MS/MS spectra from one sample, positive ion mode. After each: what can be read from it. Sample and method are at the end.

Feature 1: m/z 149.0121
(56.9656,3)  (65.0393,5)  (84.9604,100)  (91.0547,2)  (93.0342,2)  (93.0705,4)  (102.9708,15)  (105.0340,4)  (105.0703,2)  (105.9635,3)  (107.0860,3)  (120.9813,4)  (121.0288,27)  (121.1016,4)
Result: Neutral losses: C2H6O to 102.9708. No confident formula. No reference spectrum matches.

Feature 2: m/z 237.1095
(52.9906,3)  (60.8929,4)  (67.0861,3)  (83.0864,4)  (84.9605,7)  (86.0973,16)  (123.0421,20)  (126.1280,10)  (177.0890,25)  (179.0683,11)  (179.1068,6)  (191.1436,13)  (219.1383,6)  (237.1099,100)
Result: Neutral losses: C2H4O2 to 177.0890. Small ions: 83.0864 C6H11+. No confident formula. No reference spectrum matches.

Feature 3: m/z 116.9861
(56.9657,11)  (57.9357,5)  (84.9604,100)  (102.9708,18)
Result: Reads as inorganic or metal-containing ion.

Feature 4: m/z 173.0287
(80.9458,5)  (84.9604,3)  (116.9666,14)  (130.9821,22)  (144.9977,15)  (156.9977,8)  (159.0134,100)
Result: Likely magnesium adduct ion: MgC4H6N4ONa+.

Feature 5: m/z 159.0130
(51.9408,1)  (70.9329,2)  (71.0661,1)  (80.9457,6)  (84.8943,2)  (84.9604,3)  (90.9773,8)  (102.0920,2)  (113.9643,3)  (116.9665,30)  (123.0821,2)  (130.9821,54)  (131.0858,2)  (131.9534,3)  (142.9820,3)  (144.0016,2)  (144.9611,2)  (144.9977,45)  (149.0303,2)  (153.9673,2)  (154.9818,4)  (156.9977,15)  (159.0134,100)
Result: Reads as inorganic or metal-containing ion.

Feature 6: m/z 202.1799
(57.0708,1)  (62.0609,15) [C2H8NO+]  (81.0704,1)  (84.9604,3)  (85.0654,2) [C5H9O+]  (102.0919,40) [C5H12NO+]  (103.9664,1)  (123.1172,3) [C9H15+]  (146.1178,1)  (159.0286,1)  (202.1804,100) [C11H24NO2+ precursor]
Result: [M+H]+ of C11H23NO2, probably 4-Hydroxy-1-(2-hydroxyethyl)-2,2,6,6-tetramethylpiperidine, CC1(C)CC(O)CC(C)(C)N1CCO. Likely class: Piperidines.
Ranked candidates for C11H23NO2 [M+H]+: 4-Hydroxy-1-(2-hydroxyethyl)-2,2,6,6-tetramethylpiperidine, CC1(C)CC(O)CC(C)(C)N1CCO 78%; 1-(2-hydroxyethyl)-2,2,5,6-tetramethylpiperidin-4-ol, CC1C(O)CC(C)(C)N(CCO)C1C 4%; 1-(2-hydroxyethyl)-2,2,5,5-tetramethylpiperidin-4-ol, CC1(C)CN(CCO)C(C)(C)CC1O 4%; other 14%

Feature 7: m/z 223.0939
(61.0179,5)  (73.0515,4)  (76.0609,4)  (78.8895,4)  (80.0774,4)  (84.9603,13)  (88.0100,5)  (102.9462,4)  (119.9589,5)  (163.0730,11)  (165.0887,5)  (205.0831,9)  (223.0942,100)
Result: Tentative composition C10H16NaO4+. A better scan would help confirm this.

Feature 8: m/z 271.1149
(57.0707,23) [C4H9+]  (71.9065,18)  (73.0684,18)  (84.9604,41)  (106.9594,20)  (112.0820,22)  (123.0420,30) [C5H8NaO2+]  (123.1173,47) [C9H15+]  (137.0574,34) [C6H10NaO2+]  (197.0790,80) [C8H14NaO4+]  (242.9228,25)  (261.9600,21)  (271.1154,100) [C11H20NaO6+ precursor]
Result: Tentative composition C11H20NaO6+.

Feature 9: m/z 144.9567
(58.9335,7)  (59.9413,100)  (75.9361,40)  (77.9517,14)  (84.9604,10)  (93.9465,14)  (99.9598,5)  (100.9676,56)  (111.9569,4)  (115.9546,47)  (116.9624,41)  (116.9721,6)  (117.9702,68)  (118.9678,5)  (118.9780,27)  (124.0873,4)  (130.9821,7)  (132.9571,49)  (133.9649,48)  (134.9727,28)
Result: Reads as inorganic or metal-containing ion.

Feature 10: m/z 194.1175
(58.0660,14) [C3H8N+]  (84.9604,28)  (102.9707,6)  (107.0497,3) [C7H7O+]  (135.0443,47) [C8H7O2+]  (149.0601,1)  (167.0906,1)  (174.2098,1)  (194.1179,100) [C11H16NO2+ precursor]
Result: Tentatively (4-carboxyphenyl)methyl-trimethylazanium, C[N+](C)(C)Cc1ccc(C(=O)O)cc1 (C11H16NO2, [M]+).
Ranked candidates for C11H16NO2 [M]+: (4-carboxyphenyl)methyl-trimethylazanium, C[N+](C)(C)Cc1ccc(C(=O)O)cc1 53%; (3-carboxyphenyl)methyl-trimethylazanium, C[N+](C)(C)Cc1cccc(C(=O)O)c1 5%; other 42%

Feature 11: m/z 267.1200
(69.0707,5) [C5H9+]  (84.9604,11)  (109.1015,7) [C8H13+]  (123.0420,6) [C5H8NaO2+]  (149.0751,5)  (155.8174,6)  (179.1046,12) [C9H16NaO2+]  (209.0788,30) [C9H14NaO4+]  (267.1205,100) [C12H20NaO5+ precursor]
Result: Likely formula C12H20O5 ([M+Na]+, ion C12H20NaO5+).

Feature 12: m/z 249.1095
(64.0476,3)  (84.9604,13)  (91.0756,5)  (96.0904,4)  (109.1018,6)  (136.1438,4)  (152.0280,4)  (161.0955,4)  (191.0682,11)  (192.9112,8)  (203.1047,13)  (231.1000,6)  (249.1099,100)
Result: Likely formula C12H18O4 ([M+Na]+, ion C12H18NaO4+).

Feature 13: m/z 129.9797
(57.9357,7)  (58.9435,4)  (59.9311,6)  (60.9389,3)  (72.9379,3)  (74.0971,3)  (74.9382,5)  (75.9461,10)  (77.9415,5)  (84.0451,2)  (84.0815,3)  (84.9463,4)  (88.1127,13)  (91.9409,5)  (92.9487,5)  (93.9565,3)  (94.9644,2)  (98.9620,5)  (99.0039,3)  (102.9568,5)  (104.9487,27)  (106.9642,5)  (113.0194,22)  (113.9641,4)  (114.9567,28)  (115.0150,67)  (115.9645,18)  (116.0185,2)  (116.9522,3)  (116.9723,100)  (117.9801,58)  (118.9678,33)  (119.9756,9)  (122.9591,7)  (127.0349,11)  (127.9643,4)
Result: Reads as inorganic or metal-containing ion.

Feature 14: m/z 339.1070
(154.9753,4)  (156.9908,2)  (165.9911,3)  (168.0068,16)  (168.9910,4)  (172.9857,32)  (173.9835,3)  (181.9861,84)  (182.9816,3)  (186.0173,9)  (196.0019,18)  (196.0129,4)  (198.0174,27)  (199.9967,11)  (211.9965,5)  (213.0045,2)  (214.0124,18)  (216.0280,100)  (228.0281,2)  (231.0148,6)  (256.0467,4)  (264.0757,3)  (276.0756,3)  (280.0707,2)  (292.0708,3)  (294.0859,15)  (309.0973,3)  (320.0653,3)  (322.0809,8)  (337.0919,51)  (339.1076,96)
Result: Neutral losses: CH3NO to 294.0859. Ranked ion formulas (unconfirmed): C10H20N4O7P+ (score 0.36, explains 100%). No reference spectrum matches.

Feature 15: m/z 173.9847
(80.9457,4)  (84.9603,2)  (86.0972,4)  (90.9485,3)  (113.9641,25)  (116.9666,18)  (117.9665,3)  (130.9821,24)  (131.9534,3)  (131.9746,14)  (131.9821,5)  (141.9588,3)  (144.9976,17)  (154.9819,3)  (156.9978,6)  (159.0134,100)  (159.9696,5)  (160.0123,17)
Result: Reads as inorganic or metal-containing ion.

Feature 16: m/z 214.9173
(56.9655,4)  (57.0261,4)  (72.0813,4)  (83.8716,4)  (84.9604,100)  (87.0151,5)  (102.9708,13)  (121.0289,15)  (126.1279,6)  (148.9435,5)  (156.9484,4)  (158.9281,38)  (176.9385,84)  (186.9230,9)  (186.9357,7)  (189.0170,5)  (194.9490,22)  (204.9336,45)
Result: Reads as inorganic or metal-containing ion.

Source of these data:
MS platform: Q Exactive
Study design: Chemical standards were run on a Q Exactive to build reference MS/MS spectra for a GNPS library using the MSMS-Chooser workflow. Each run is a well of a plate holding one standard; there is no experimental comparison.
Preparation in this study: Chemical standards in a 96-well plate analysed by LC-MS/MS on a Q Exactive, positive mode.
Sample: method: positive mode, Q Exactive; run type: standard; material: chemical standard
Dataset: MSMS-Chooser - GNPS00004
Accession: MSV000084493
